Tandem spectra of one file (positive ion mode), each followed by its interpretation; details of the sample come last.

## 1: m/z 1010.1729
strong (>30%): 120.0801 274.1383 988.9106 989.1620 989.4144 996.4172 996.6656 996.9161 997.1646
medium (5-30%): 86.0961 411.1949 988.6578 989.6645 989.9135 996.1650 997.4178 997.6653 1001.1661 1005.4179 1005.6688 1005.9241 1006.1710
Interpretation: Low-mass fragments fit 120.0801 C8H10N+, 86.0961 C5H12N+. Eluted at 5.0 min.

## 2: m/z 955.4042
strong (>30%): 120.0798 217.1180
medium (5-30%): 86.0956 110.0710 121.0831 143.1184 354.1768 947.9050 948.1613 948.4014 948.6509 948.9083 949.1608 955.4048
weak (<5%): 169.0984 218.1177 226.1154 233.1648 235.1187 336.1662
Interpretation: Low-mass fragments fit 143.1184 C7H15N2O+, 120.0798 C8H10N+, 86.0956 C5H12N+. Eluted at 5.0 min.

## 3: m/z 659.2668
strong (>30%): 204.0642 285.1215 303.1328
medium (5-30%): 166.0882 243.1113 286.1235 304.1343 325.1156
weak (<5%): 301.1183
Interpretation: Ion C35H39N4O9+, likely [M+H]+ of C35H38N4O9; structure open. Eluted at 4.9 min.
Structure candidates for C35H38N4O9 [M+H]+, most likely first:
  0.20 COC(=O)C1C(=O)c2c([nH]c(Cc3[nH]c(C=O)c(C)c3CCO)c2C)C1c1[nH]c(C=C2NC(=O)C(C3CO3)=C2C)c(C)c1CCC(=O)O (in silico)
  0.80 other
Annotated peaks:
  325.1156: C18H17N2O4+
  303.1328: C16H19N2O4+
  301.1183: C16H17N2O4+
  285.1215: C16H17N2O3+
  243.1113: C14H15N2O2+
  204.0642: C11H10NO3+

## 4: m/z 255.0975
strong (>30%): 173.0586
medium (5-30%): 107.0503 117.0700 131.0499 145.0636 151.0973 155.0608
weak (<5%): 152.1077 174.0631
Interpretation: Tentative composition C14H16NaO3+. This ion alone may not settle the call. Eluted at 5.3 min.
Annotated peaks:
  173.0586: C11H9O2+ (loss of C3H7NaO)
  145.0636: C10H9O+
  117.0700: C9H9+

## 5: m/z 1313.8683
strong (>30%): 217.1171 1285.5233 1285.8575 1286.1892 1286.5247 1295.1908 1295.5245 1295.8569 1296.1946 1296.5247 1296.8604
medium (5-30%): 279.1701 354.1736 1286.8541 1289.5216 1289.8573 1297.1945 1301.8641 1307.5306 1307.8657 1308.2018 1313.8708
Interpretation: Neutral losses: H2O to 1295.8569, HCN to 1286.8541. Eluted at 5.5 min.

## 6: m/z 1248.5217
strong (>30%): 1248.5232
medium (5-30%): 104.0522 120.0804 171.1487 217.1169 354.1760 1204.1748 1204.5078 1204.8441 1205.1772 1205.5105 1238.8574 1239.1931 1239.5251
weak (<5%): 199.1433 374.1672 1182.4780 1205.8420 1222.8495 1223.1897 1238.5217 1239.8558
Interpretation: Neutral losses: HNCO to 1205.5105. Low-mass fragments fit 120.0804 C8H10N+. Eluted at 5.5 min.

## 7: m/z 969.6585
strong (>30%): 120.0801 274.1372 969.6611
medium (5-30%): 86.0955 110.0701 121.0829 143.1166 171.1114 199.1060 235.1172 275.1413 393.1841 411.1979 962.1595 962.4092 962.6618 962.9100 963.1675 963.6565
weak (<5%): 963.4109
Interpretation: Low-mass fragments fit 120.0801 C8H10N+, 86.0955 C5H12N+. Eluted at 5.0 min.

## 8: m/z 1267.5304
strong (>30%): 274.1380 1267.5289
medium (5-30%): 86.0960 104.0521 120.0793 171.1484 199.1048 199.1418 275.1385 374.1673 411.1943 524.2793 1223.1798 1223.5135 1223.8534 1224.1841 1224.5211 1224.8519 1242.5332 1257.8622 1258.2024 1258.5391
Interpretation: Neutral losses: HNCO to 1224.5211. Low-mass fragments fit 86.0960 C5H12N+. Eluted at 5.5 min.

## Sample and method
Source given for the study: food fermentation metagenome
Acquired on: maXis
Preparation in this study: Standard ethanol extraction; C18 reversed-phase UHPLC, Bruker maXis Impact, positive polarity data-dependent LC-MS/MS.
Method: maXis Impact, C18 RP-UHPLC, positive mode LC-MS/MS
Dose: 10 uL injection
Extract: ethanol
Dataset: GFOP - Food - Plate4 fermented
